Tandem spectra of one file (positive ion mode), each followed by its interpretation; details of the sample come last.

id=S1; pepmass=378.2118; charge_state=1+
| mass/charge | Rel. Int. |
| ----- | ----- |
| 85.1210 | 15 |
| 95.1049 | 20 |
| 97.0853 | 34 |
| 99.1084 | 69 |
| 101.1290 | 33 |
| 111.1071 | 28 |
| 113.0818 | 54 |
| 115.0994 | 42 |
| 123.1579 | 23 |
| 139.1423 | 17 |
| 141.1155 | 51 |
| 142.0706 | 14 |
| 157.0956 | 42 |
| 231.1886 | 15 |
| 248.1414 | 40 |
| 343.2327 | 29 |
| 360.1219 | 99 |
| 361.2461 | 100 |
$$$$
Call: Best ion formula, uncertain: C17H32NO8+. The call may need more than this one scan. Some main peaks are unassigned, so the spectrum may be mixed. Eluted at 0.6 min.

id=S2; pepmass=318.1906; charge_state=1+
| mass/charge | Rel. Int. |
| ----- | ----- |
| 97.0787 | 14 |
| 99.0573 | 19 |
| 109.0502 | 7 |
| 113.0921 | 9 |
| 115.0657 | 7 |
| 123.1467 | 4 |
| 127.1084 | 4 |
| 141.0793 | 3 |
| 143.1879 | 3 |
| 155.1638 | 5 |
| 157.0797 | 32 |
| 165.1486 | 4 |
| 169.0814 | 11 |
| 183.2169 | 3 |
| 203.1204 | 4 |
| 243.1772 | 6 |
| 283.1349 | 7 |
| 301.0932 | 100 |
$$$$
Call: Ion formula C15H28NO6+; adduct and structure open. A better scan would help confirm this. Some main peaks are unassigned, so the spectrum may be mixed. Eluted at 0.6 min.

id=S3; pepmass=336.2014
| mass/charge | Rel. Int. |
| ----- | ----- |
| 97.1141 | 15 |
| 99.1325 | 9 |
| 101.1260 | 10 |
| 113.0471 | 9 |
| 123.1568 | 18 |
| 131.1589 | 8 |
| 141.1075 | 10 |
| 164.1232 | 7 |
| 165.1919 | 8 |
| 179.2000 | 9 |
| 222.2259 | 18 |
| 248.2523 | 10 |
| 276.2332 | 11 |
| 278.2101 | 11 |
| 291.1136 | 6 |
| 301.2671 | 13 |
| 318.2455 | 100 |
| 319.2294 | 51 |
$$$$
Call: Best ion formula, uncertain: C15H30NO7+. Another ion of the same compound would help confirm this. Some main peaks are unassigned, so the spectrum may be mixed. Eluted at 0.7 min.

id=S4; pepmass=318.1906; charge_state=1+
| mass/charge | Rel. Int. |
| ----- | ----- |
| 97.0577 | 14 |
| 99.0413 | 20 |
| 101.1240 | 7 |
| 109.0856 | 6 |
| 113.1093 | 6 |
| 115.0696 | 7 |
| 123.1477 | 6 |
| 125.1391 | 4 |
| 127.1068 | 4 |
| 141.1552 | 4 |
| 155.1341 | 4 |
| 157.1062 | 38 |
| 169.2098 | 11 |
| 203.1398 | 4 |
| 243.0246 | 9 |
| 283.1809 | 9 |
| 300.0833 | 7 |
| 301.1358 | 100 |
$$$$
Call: Ion formula C15H28NO6+; adduct and structure open. A better scan would help confirm this. Some main peaks are unassigned, so the spectrum may be mixed. Eluted at 1.5 min.

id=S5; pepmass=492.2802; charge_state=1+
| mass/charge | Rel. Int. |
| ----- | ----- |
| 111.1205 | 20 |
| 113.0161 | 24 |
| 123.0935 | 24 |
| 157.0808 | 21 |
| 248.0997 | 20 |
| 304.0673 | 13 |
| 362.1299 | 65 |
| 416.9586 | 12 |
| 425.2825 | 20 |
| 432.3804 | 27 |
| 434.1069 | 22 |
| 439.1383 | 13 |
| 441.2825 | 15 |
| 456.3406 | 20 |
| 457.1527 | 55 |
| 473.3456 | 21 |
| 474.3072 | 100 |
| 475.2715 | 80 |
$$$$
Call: Ion formula C23H42NO10+; adduct and structure open. A better scan would help confirm this. Some main peaks are unassigned, so the spectrum may be mixed. Eluted at 1.5 min.

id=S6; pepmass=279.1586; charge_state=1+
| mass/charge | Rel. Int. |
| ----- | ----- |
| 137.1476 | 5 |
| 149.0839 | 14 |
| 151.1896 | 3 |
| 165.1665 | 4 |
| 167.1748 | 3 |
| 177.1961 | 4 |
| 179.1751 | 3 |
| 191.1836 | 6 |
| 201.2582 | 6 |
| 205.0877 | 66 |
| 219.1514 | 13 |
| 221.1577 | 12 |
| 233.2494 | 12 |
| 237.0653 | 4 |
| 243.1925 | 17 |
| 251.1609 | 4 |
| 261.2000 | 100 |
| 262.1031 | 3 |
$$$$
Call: Ion formula C16H23O4+; adduct and structure open. A better scan would help confirm this. Some main peaks are unassigned, so the spectrum may be mixed. Eluted at 2.2 min.

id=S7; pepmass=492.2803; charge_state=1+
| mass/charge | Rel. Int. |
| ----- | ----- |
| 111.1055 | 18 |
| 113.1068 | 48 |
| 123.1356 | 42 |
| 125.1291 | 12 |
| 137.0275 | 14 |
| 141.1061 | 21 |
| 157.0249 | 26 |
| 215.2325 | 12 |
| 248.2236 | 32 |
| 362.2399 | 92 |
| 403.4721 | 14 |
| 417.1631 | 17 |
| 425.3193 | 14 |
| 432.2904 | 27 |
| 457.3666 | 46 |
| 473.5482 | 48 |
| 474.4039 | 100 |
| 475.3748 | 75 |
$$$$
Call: Ion formula C23H42NO10+; adduct and structure open. A better scan would help confirm this. Some main peaks are unassigned, so the spectrum may be mixed. Eluted at 5.1 min.

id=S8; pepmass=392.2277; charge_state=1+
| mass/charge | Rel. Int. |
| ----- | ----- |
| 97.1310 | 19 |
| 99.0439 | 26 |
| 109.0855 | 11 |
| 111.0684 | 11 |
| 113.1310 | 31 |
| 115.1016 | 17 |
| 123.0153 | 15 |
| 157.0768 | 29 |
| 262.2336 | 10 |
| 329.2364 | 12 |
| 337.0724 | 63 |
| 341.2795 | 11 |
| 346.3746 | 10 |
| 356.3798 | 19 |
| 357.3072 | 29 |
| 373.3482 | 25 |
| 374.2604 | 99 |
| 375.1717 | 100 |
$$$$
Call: Best ion formula, uncertain: C18H34NO8+. A better scan would help confirm this. Some main peaks are unassigned, so the spectrum may be mixed. Eluted at 5.2 min.

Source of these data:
Source: Homo sapiens
Mass spectrometer: LTQ Orbitrap Velos
Preparation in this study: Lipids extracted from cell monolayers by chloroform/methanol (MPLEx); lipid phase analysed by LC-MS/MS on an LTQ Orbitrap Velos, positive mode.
Run details: extract: chloroform/methanol lipid phase (MPLEx); method: lipidomics LC-MS/MS positive mode, LTQ Orbitrap Velos; material: hepatocarcinoma cell line cells; treatment: mock infection (no virus); time: 24 h
Data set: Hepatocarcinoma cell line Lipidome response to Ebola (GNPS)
